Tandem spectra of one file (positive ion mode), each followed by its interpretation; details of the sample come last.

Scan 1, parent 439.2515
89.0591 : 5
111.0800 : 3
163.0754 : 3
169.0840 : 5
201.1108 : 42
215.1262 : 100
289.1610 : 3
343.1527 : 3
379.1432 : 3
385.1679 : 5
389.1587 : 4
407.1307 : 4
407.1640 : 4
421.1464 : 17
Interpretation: Low-mass fragments fit 89.0591 C4H9O2+. Candidate ion formulas, none certain: C20H39O10+, score 0.42. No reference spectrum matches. Elutes at 5.8 min.

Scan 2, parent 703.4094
87.0433 : 2
89.0589 : 14 "C4H9O2+"
111.0798 : 2
125.0588 : 2
133.0850 : 11 "C6H13O3+"
143.0692 : 5 "C7H11O3+"
169.0849 : 13 "C9H13O3+"
187.0954 : 5 "C9H15O4+"
201.1109 : 100 "C10H17O4+"
215.1258 : 5 "C11H19O4+"
229.1420 : 12 "C12H21O4+"
231.1214 : 2
Interpretation: Best ion formula, uncertain: C32H63O16+. This ion alone may not settle the call. (p = 0.55). Elutes at 6.3 min.

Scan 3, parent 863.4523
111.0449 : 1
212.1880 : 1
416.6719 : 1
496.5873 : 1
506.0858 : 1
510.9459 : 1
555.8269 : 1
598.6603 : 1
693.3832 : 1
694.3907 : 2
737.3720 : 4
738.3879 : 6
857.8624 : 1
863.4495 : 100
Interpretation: Best ion formula, uncertain: C47H68NaO13+. This ion alone may not settle the call. Elutes at 10.5 min.

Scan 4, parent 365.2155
201.1113 : 7 "C10H17O4+"
215.1266 : 100 "C11H19O4+"
217.1210 : 4
229.1417 : 4 "C12H21O4+"
259.1309 : 5
287.1266 : 8
287.1612 : 5
301.1420 : 5
301.1778 : 4
305.1375 : 6
319.1528 : 7
333.1314 : 8
347.1492 : 8
347.1781 : 7
Interpretation: Best ion formula, uncertain: C17H33O8+. (p = 0.62). Elutes at 6.1 min.

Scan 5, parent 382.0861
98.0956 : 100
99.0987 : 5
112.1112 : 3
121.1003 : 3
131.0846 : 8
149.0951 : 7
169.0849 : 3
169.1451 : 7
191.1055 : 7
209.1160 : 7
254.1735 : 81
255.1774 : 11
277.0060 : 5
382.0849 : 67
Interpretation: Low-mass fragments fit 149.0951 C10H13O+, 131.0846 C10H11+, 98.0956 C6H12N+. Formula: undetermined. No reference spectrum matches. Elutes at 4.6 min.

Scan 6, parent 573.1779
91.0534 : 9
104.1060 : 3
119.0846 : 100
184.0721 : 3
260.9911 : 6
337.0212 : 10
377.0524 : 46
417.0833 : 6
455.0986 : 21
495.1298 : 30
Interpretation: Precursor loses C6H6 to 495.1298. Low-mass fragments fit 119.0846 C9H11+, 91.0534 C7H7+. Candidate ion formulas, none certain: C30H29N4O6S+, score 0.18. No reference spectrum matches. Elutes at 8.9 min.

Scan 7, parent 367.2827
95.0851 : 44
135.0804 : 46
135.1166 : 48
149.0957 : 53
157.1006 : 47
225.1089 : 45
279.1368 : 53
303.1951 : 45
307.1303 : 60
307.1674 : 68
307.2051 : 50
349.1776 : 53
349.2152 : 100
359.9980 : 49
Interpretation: Best ion formula, uncertain: C22H39O4+. Elutes at 9.2 min.

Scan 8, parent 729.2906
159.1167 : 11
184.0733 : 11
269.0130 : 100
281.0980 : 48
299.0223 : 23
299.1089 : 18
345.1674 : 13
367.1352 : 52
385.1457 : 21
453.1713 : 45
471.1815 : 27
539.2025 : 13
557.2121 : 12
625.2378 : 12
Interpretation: Formula: undetermined. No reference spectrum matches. Elutes at 8.2 min.

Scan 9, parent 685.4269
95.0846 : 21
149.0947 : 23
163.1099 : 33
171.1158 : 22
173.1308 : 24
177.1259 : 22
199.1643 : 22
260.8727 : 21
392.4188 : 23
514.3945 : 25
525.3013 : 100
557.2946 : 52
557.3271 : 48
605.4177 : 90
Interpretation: Low-mass fragments fit 173.1308 C13H17+, 171.1158 C13H15+, 149.0947 C10H13O+, 95.0846 C7H11+. Formula: undetermined. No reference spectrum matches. Elutes at 10.5 min.

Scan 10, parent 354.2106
116.0698 : 100 "C5H10NO2+"
160.0960 : 21 "C7H14NO3+"
204.1219 : 57 "C9H18NO4+"
227.1744 : 8
248.1478 : 34 "C11H22NO5+"
290.1010 : 6
308.1105 : 10
308.2052 : 7 "C14H30NO6+ loss of CH2O2"
318.1322 : 7
322.0913 : 6
326.2152 : 18 "C14H32NO7+ loss of CO"
336.1045 : 17
336.1458 : 16
336.2005 : 75
Interpretation: Ion C15H32NO8+, likely [M+H]+ of C15H31NO8; structure open. (p = 0.81). Elutes at 2.8 min.

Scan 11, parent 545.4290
124.9987 : 14
140.1424 : 42 "C9H18N+"
169.0245 : 11
189.1222 : 16 "C8H17N2O3+"
203.1783 : 13 "C15H23+"
208.2045 : 51 "C14H26N+"
274.2513 : 13 "C19H32N+"
292.2621 : 23 "C19H34NO+"
391.2934 : 12 "C23H39N2O3+"
445.4128 : 31 "C29H53N2O+"
459.3550 : 22 "C28H47N2O3+ loss of C5H10O"
477.3654 : 19 "C28H49N2O4+ loss of C5H8"
513.4009 : 21 "C32H53N2O3+ loss of CH4O"
545.4276 : 100 "C33H57N2O4+ (precursor)"
Interpretation: Ion C33H57N2O4+, likely [M+H]+ of C33H56N2O4; structure open. (p = 0.79). Elutes at 8.2 min.

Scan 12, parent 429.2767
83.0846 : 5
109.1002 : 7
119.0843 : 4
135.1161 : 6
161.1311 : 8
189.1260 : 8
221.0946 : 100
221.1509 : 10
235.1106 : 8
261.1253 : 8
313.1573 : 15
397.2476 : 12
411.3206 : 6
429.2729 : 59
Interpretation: Candidate ion formulas, none certain: C30H37O2+, score 0.78. Assuming C30H37O2+: peaks explained: 313.1573 C23H21O+, 261.1253 C19H17O+, 235.1106 C17H15O+, 221.0946 C16H13O+, 189.1260 C13H17O+, 161.1311 C12H17+, 135.1161 C10H15+, 119.0843 C9H11+, 109.1002 C8H13+, 83.0846 C6H11+. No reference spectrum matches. Elutes at 10.9 min.

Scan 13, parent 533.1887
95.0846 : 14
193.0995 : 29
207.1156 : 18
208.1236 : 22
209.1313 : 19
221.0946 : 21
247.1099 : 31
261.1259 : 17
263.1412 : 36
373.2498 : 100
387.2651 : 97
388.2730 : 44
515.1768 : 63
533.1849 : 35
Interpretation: Precursor loses H2O to 515.1768. Low-mass fragments fit 95.0846 C7H11+. Formula: undetermined. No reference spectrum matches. Elutes at 10.9 min.

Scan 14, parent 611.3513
133.1004 : 2
323.0836 : 4
367.1087 : 6
411.1363 : 41 "C14H29NaO10P+"
469.3462 : 9 "C25H50NaO6+"
483.3087 : 4
531.3828 : 77 "C27H56NaO8+ loss of HPO3"
532.3832 : 2
593.3365 : 7 "C27H55NaO10P+ loss of H2O"
611.3475 : 100 "C27H57NaO11P+ (precursor)"
Interpretation: Best ion formula, uncertain: C27H57NaO11P+. (p = 0.60). Elutes at 10.5 min.
Ranked candidates for C27H57O11P [M+Na]+: 0.14 CCCCCCCCCCCCCOCCOCCOCCOCCOCCOCCOCCOP(=O)(O)O (in silico); 0.86 something else

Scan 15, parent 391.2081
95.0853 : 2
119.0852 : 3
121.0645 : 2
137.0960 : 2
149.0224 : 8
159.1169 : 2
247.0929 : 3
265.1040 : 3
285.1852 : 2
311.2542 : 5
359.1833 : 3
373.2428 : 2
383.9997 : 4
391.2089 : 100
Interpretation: Low-mass fragments fit 119.0852 C9H11+, 95.0853 C7H11+. Formula: undetermined. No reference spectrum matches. Elutes at 9.1 min.

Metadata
Source given for the study: environmental samples
Acquired on: LTQ Orbitrap Elite
Material: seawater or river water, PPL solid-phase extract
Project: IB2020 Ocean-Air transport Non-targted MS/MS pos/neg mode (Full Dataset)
